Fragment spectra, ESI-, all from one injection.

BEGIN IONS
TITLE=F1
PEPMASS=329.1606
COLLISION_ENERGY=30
59.0138 999 C2H3O2-
87.0088 301 C3H3O3-
99.0453 240 C5H7O2-
104.0711 208
135.9408 209
143.0719 299 C7H11O3-
329.1606 618 C16H25O7- (precursor)
END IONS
Tentative composition C16H25O7-. This scan alone may not settle the call. Estimated probability 0.88. RT = 824 s

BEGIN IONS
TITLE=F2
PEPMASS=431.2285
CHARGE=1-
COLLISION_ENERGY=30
52.0772 373
59.0140 999 C2H3O2-
87.0091 518 C3H3O3-
97.0662 372 C6H9O-
143.0724 392 C7H11O3-
159.1944 320
END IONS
Tentative composition C21H35O9-. Estimated probability 0.85. The spectrum may be mixed. RT = 824 s

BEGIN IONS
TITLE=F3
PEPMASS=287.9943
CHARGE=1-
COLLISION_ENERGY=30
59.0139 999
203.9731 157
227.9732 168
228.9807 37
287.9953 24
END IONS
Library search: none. Ranked ion formulas (unconfirmed): C8H8N3O5P2- (96% of fragment height). Top candidate: [M-H]- of C8H9N3O5P2. Under C8H8N3O5P2-: assigned ions: 227.9732 C6H4N3O3P2-, 203.9731 C4H4N3O3P2-, 59.0139 C2H3O2-. Losses from the precursor: C2H4O2 to 227.9732. RT = 825 s

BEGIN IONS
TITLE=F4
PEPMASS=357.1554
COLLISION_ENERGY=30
59.0139 999 C2H3O2-
87.0091 382 C3H3O3-
119.0903 287
125.0617 283 C7H9O2-
139.0755 263 C8H11O2-
166.8992 305
END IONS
Tentative composition C17H25O8-. This scan alone may not settle the call. Estimated probability 0.88. The spectrum may be mixed. RT = 824 s

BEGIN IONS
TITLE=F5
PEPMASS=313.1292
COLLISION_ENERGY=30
59.0138 999 C2H3O2-
87.0088 300 C3H3O3-
91.0220 247
103.1417 170
269.9989 213
END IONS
Tentative composition C15H21O7-. Estimated probability 0.60. The spectrum may be mixed. RT = 822 s

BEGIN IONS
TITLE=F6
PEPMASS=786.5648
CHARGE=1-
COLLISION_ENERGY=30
267.2332 999 C17H31O2-
279.2314 189
281.2495 169 C18H33O2-
564.5727 166 C37H74NO2-
596.8370 154
693.4131 162
786.5698 536 C43H81NO9P- (precursor)
END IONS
Tentative composition C43H81NO9P-. Estimated probability 0.52. RT = 823 s

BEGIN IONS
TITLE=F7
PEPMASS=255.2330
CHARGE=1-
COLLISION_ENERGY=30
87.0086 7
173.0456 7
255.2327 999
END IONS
Tentative composition C16H31O2-. This scan alone may not settle the call. RT = 823 s

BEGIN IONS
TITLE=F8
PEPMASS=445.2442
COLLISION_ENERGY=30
54.0725 208
59.0139 999 C2H3O2-
113.0613 243 C6H9O2-
145.8580 225
235.7643 199
249.2253 196
445.2445 282 C22H37O9- (precursor)
END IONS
Tentative composition C22H37O9-. This scan alone may not settle the call. Estimated probability 0.89. The spectrum may be mixed. RT = 824 s

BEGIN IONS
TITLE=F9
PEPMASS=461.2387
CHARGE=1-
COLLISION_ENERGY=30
59.0139 999 C2H3O2-
109.0810 175
415.9693 189
445.2709 202
END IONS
Tentative composition C22H37O10-. Estimated probability 0.89. The spectrum may be mixed. RT = 823 s

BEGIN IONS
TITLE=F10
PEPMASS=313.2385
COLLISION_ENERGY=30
59.0139 800 C2H3O2-
73.0518 187
87.0089 351 C3H3O3-
91.0220 223
115.9648 205
126.8913 178
300.7946 166
313.2381 999 C18H33O4- (precursor)
END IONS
Composition C18H33O4-; not identified further. This scan alone may not settle the call. Estimated probability 0.92. The spectrum may be mixed. RT = 824 s

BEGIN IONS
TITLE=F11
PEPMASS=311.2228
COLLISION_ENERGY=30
267.1972 528 C16H27O3- (C2H4O lost)
288.2378 339
311.2216 999 C18H31O4- (precursor)
END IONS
Composition C18H31O4-; not identified further. This scan alone may not settle the call. Estimated probability 0.91. The spectrum may be mixed. RT = 823 s

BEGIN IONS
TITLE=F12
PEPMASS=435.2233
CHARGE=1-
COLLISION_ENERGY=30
59.0139 999 C2H3O2-
159.1048 545
234.7795 597
255.2324 541 C16H31O2-
END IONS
Composition C20H35O10-; not identified further. This scan alone may not settle the call. Estimated probability 0.92. RT = 824 s

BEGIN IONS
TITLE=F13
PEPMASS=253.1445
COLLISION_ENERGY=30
85.1154 165
209.1551 999 C13H21O2- (CO2 lost)
END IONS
C14H21O4-; most likely C14H22O4 as [M-H]-. No structure assigned. This scan alone may not settle the call. Estimated probability 0.81. The spectrum may be mixed. RT = 824 s.
Ranked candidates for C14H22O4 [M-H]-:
C=C1C(=O)OC(CCCCCCCC)C1C(=O)O, p=0.23
4-methyl-2-octyl-5-oxo-2H-furan-3-carboxylic acid, CCCCCCCCC1OC(=O)C(C)=C1C(=O)O, p=0.03
none of these, p=0.74

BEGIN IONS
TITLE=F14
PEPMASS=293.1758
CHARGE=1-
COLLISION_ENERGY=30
78.0986 312
193.1596 999 C13H21O-
213.8132 327
224.1886 256
END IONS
C17H25O4-; most likely C17H26O4 as [M-H]-. No structure assigned. Estimated probability 0.71. RT = 824 s

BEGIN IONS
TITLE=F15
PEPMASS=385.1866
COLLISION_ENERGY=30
59.0140 999 C2H3O2-
113.0615 424 C6H9O2-
277.0695 375
385.1898 393 C19H29O8- (precursor)
END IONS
Tentative composition C19H29O8-. Estimated probability 0.82. The spectrum may be mixed. RT = 823 s

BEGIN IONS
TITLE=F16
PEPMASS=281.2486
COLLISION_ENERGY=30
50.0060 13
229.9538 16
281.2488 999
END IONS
Tentative composition C18H33O2-. This scan alone may not settle the call. RT = 825 s

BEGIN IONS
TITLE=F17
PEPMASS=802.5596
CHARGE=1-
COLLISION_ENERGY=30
207.8954 41
267.2335 53 C17H31O2-
281.2490 999 C18H33O2-
282.2529 83
283.2635 338 C18H35O2-
295.2660 50
630.3338 39
802.5634 194 C43H81NO10P- (precursor)
END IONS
Tentative composition C43H81NO10P-. Estimated probability 0.67. RT = 824 s.
Ranked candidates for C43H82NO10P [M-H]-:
CCCCCCCCC=CCCCCCCCC(=O)OC(COC(=O)CCCCCCCCCCCCCCCCC)COP(=O)(O)OCCNCC(=O)O, p=0.07
CCCCCCCCC=CCCCCCCCC(=O)OCC(COP(=O)(O)OCC(N)(CO)CO)OC(=O)CCCCCCCC=CCCCCCCCC, p=0.05
none of these, p=0.88

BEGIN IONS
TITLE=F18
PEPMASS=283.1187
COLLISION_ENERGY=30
57.0346 844 C3H5O-
83.0500 999 C5H7O-
99.0450 533 C5H7O2-
END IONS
Tentative composition C14H19O6-. This scan alone may not settle the call. Estimated probability 0.90. The spectrum may be mixed. RT = 824 s

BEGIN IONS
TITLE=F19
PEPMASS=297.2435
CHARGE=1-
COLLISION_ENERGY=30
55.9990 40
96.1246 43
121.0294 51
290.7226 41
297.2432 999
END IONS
Tentative composition C18H33O3-. This scan alone may not settle the call. RT = 823 s

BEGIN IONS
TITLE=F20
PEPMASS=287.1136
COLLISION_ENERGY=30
59.0138 999 C2H3O2-
87.0087 54 C3H3O3-
203.8839 41
203.9743 89
227.9739 117
287.1154 100 C13H19O7- (precursor)
END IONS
Tentative composition C13H19O7-. Estimated probability 0.56. The spectrum may be mixed. RT = 824 s

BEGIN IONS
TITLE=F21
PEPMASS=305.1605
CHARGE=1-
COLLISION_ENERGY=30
57.0342 141 C3H5O-
59.0139 999 C2H3O2-
83.8817 152
113.0609 213 C6H9O2-
141.0173 573
217.7834 163
279.9400 151
END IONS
Tentative composition C14H25O7-. This scan alone may not settle the call. Estimated probability 0.80. The spectrum may be mixed. RT = 823 s

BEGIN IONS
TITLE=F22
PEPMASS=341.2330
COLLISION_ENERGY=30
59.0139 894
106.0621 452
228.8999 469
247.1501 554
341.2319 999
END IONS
Composition C19H33O5-; not identified further. The spectrum may be mixed. RT = 824 s

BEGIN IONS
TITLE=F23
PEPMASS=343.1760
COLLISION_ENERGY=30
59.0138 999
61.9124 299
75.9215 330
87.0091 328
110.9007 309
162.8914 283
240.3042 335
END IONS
Tentative composition C17H27O7-. The spectrum may be mixed. RT = 823 s

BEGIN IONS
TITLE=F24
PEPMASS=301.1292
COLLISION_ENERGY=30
57.0346 190 C3H5O-
59.0140 999 C2H3O2-
87.0091 267 C3H3O3-
89.0198 151
99.0457 155 C5H7O2-
113.0608 228 C6H9O2-
121.0297 316 C7H5O2-
227.9715 154
301.1272 236 C14H21O7- (precursor)
END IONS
Tentative composition C14H21O7-. Estimated probability 0.57. The spectrum may be mixed. RT = 824 s

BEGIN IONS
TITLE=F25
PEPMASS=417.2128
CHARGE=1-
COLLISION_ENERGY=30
59.0138 999 C2H3O2-
59.0348 115
62.0465 122
187.7807 115
265.2733 135
281.0144 123
377.7455 114
END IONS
Tentative composition C20H33O9-. This scan alone may not settle the call. Estimated probability 0.88. The spectrum may be mixed. RT = 824 s

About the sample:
Source: Caenorhabditis elegans
MS platform: Thermo Orbitrap ID-X Tribrid
Preparation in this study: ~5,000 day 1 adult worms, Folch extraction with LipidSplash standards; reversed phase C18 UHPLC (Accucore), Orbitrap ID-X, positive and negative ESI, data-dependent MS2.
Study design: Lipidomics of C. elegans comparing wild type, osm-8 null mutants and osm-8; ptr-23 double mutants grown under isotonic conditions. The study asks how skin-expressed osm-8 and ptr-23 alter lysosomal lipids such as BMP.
Material: whole worms (day 1 adults)
Method: negative mode lipidomics, C18
Genotype: osm-8(dr170) mutant
Medium: NGM plates with OP50, 51 mM NaCl
Time: day 1 adult
Dataset: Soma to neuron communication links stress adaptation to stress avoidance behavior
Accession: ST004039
